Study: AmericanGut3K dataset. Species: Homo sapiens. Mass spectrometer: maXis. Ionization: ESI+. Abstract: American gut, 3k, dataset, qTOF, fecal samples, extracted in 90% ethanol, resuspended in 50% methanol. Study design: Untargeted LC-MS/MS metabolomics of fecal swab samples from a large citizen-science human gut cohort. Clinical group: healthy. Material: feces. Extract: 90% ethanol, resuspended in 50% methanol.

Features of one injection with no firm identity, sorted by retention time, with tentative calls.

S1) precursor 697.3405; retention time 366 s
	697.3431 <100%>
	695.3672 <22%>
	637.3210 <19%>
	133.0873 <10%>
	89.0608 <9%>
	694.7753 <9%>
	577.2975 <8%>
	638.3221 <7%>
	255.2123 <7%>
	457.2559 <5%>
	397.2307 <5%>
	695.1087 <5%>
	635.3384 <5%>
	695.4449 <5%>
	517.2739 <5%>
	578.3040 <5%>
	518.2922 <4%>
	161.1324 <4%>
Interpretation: Ion formula probably C33H54NaO14+. A better scan would help confirm this.

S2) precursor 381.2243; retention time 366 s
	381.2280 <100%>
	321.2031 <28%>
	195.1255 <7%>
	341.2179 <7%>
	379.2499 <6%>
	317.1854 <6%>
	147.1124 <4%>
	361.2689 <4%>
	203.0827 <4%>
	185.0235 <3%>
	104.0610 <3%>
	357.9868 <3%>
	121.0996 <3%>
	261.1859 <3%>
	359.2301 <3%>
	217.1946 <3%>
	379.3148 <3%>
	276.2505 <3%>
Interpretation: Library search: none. Formula: undetermined. Precursor loses C2H4O2 to 321.2031. Low-mass fragments fit 147.1124 C6H15N2O2+.

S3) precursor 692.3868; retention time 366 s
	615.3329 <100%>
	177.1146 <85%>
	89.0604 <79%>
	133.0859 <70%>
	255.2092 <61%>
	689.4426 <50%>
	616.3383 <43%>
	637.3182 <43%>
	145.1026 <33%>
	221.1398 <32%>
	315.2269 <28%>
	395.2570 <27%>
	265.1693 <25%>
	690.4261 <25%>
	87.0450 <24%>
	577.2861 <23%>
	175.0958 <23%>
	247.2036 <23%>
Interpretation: Ion formula probably C33H58NO14+.
Assigned peaks: 615.3329 = C31H51O12+ (C2H7NO2 lost); 577.2861 = C27H45O13+ (C6H13NO lost); 255.2092 = C19H27+; 247.2036 = C17H27O+; 221.1398 = C13H19NO2+•; 175.0958 = C8H15O4+; 89.0604 = C4H9O2+

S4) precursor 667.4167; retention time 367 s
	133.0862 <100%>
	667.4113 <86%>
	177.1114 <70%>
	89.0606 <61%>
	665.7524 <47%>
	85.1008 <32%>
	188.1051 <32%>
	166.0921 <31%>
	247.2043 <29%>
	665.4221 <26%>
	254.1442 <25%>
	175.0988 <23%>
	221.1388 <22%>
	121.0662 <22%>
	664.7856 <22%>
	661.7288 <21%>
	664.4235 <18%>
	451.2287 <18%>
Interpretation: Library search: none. Formula: undetermined. Low-mass fragments fit 85.1008 C6H13+.

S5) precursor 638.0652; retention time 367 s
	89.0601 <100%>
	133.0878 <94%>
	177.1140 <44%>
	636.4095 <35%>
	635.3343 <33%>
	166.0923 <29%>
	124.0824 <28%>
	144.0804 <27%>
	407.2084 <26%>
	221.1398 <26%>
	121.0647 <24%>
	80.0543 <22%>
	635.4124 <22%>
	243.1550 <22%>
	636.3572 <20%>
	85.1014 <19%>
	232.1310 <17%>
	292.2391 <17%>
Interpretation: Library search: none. Formula: undetermined. Low-mass fragments fit 144.0804 C10H10N+, 89.0601 C4H9O2+, 85.1014 C6H13+.

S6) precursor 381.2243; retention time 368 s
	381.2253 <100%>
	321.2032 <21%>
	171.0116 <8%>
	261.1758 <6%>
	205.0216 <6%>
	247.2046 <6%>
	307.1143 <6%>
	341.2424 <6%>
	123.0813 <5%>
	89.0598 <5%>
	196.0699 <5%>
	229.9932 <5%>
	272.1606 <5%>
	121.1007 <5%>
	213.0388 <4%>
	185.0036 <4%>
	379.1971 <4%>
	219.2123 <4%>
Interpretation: Ion formula probably C19H34NaO6+.

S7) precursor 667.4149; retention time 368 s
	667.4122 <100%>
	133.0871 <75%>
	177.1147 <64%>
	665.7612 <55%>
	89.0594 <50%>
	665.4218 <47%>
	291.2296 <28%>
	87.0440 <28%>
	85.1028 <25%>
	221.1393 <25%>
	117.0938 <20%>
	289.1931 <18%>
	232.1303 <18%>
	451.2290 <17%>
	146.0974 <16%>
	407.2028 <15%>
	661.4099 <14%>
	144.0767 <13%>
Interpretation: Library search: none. Formula: undetermined. Low-mass fragments fit 89.0594 C4H9O2+, 87.0440 C4H7O2+.

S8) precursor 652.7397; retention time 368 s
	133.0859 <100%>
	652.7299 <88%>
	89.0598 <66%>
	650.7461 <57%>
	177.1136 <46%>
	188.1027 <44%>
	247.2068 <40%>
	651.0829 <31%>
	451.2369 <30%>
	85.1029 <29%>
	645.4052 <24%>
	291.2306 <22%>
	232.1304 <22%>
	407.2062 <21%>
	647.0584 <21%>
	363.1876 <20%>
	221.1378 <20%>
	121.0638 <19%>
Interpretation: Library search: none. Formula: undetermined. Low-mass fragments fit 89.0598 C4H9O2+.
